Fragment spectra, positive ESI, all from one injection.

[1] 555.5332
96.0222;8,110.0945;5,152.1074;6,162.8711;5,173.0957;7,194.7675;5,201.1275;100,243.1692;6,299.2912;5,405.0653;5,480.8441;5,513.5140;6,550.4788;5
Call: Ion formula probably C35H71O4+. Eluted at 3799 s.

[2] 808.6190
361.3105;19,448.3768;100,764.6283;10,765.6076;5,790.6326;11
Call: Ion formula C47H87NO7P+; adduct and structure open. This scan alone may not settle the call. Eluted at 3801 s.

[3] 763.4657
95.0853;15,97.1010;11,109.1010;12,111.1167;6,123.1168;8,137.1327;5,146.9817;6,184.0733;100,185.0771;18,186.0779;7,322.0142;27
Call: Small ions: 123.1168 C9H15+, 111.1167 C8H15+, 109.1010 C8H13+, 97.1010 C7H13+, 95.0853 C7H11+. No confident formula. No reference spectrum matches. Eluted at 3803 s.

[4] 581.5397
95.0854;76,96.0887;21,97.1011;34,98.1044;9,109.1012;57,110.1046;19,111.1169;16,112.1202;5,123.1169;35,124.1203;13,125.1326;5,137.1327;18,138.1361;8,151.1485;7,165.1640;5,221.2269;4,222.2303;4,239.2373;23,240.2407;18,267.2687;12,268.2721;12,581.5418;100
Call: Ion formula probably C37H71O4+. What was isolated is the M+2 isotope of that ion. (p = 0.69). Eluted at 3804 s.

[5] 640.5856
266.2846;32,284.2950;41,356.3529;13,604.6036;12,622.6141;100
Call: Ion formula C39H78NO5+; adduct and structure open. Much of the strong signal is not assigned to this ion. Eluted at 3805 s.

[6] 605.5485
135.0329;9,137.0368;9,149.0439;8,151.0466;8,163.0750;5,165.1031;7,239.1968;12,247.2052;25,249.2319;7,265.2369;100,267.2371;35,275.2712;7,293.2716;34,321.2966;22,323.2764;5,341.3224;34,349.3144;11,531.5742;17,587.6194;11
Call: Ion formula C39H73O4+; adduct and structure open. This scan alone may not settle the call. Eluted at 3810 s.

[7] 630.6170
252.2688;12 <C17H34N+>,264.2688;100 <C18H34N+>,282.2794;20 <C18H36NO+>
Call: A weak lead: Cer 42:2;O2, C42H81NO3, [M+H-H2O]+. (p = 0.67). Eluted at 3836 s.

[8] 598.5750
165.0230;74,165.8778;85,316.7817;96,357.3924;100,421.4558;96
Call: Ion formula probably C37H76NO4+. Eluted at 3838 s.

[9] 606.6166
266.2847;100 <C18H36N+>,267.2880;35,284.2952;18 <C18H38NO+>,285.2985;6,340.3582;31 <C22H46NO+>,341.3611;14,588.6085;34 <C40H78NO+ loss of H2O>,589.6123;42
Call: C40H80NO2+; most likely C40H79NO2 as [M+H]+. No structure assigned. (p = 0.89). Eluted at 3842 s.
Ranked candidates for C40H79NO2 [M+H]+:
  N-[(E,2S,3R)-3-hydroxyoctadec-4-en-2-yl]docosanamide, CCCCCCCCCCCCCC=CC(O)C(C)NC(=O)CCCCCCCCCCCCCCCCCCCCC 0.30
  none of these 0.70

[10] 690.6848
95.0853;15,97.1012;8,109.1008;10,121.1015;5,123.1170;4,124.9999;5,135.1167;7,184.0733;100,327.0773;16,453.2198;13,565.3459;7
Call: Small ions: 135.1167 C10H15+, 109.1008 C8H13+, 97.1012 C7H13+, 95.0853 C7H11+. No confident formula. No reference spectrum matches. Eluted at 3844 s.

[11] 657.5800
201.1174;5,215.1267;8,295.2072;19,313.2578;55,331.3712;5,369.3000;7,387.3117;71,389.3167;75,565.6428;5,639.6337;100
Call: Ion formula C43H77O4+; adduct and structure open. This scan alone may not settle the call. Much of the strong signal is not assigned to this ion. Eluted at 3846 s.

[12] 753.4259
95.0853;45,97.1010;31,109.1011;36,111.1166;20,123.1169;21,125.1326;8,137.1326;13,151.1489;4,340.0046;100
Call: Small ions: 137.1326 C10H17+, 125.1326 C9H17+, 123.1169 C9H15+, 111.1166 C8H15+, 109.1011 C8H13+, 97.1010 C7H13+, 95.0853 C7H11+. No confident formula. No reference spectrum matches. Eluted at 3847 s.

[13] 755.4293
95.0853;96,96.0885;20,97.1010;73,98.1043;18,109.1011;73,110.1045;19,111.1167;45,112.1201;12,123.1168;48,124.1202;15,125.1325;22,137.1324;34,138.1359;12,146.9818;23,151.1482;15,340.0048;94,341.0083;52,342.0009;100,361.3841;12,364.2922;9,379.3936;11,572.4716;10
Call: Small ions: 151.1482 C11H19+, 137.1324 C10H17+, 125.1325 C9H17+, 123.1168 C9H15+, 111.1167 C8H15+, 109.1011 C8H13+, 97.1010 C7H13+, 95.0853 C7H11+. Candidate ion formulas, none certain: C34H69NaO14P+ (score 0.13, explains 80%). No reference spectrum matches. Eluted at 3848 s.

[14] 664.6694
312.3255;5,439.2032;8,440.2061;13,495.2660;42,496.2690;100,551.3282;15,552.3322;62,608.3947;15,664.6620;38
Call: Reads as inorganic or metal-containing ion. This scan alone may not settle the call. (p = 0.77). Eluted at 3848 s.

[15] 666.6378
283.2631;14 <C18H35O2+>,309.2793;9 <C20H37O2+>,311.2945;100 <C20H39O2+>,327.1749;10,440.2078;6,441.2116;11,442.2113;8,496.2680;10,497.2728;26,498.2756;25,550.8680;5,553.3389;5,554.3428;6,651.2078;8,666.6429;9 <C42H84NO4+ precursor>
Call: Ion formula probably C42H84NO4+. Eluted at 3877 s.

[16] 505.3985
92.9135;16,95.0853;78 <C7H11+>,97.1009;69 <C7H13+>,109.1012;100 <C8H13+>,109.8633;16,111.1173;43 <C8H15+>,123.1164;74 <C9H15+>,125.1325;24 <C9H17+>,133.1738;19,137.1327;56 <C10H17+>,151.1486;42 <C11H19+>,165.1632;27 <C12H21+>,266.2872;18,293.0085;20,337.6800;16,433.4565;17,443.1399;18,454.4037;18,465.7717;20
Call: Ion formula probably C30H53N2O4+. This scan alone may not settle the call. (p = 0.81). Eluted at 3878 s.

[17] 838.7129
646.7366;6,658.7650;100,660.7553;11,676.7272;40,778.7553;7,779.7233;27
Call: Ion formula C50H96NO8+; adduct and structure open. This scan alone may not settle the call. Much of the strong signal is not assigned to this ion. Eluted at 3881 s.

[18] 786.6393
95.0854;5 <C7H11+>,97.1011;4 <C7H13+>,184.0736;97 <C5H15NO4P+>,294.3161;9 <C20H40N+>,313.2742;31 <C19H37O3+>,321.3157;4 <C22H41O+>,367.3213;18 <C23H43O3+>,392.2931;17 <C20H43NO4P+>,395.3524;100 <C25H47O3+>,423.3839;24 <C27H51O3+>,474.3719;5 <C26H53NO4P+>
Call: A weak lead: PE O-40:2, C45H88NO7P, [M+H]+. (p = 0.55). Eluted at 3882 s.

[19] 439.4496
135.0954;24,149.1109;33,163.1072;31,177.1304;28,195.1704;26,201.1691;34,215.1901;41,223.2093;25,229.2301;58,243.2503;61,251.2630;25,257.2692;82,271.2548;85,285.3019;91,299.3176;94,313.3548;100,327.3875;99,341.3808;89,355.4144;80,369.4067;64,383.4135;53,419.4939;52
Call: Ion formula probably C29H59O2+. This scan alone may not settle the call. Much of the strong signal is not assigned to this ion. Eluted at 3895 s.

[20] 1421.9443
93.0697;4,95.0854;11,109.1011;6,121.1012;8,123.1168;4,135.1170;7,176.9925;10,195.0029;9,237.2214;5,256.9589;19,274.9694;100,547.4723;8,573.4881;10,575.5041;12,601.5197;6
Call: Small ions: 135.1170 C10H15+, 121.1012 C9H13+, 109.1011 C8H13+, 95.0854 C7H11+. No confident formula. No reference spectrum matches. Eluted at 3903 s.

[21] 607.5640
95.0854;30 <C7H11+>,96.0887;1,97.1011;17 <C7H13+>,109.1012;24 <C8H13+>,111.1168;10 <C8H15+>,123.1169;15 <C9H15+>,125.1326;3 <C9H17+>,137.1326;8 <C10H17+>,151.1483;3 <C11H19+>,165.1640;2 <C12H21+>,179.1795;1 <C13H23+>,193.1953;1 <C14H25+>,249.2580;4 <C18H33+>,267.2686;15 <C18H35O+>,268.2722;2,495.2666;1,607.5665;100 <C39H75O4+ precursor>
Call: Ion formula C39H75O4+; adduct and structure open. (p = 1.00). Eluted at 3906 s.

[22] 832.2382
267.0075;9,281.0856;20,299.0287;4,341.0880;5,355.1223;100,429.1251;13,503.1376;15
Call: Reads as siloxane background ion. This scan alone may not settle the call. (p = 0.93). Eluted at 3908 s.

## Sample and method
Organism: Homo sapiens
Mass spectrometer: LTQ Orbitrap Velos
Sample: time: 3 hours; method: lipidomics, positive mode; treatment: MERS-CoV delta4b mutant infection; material: Calu-3 2B4 cells
Data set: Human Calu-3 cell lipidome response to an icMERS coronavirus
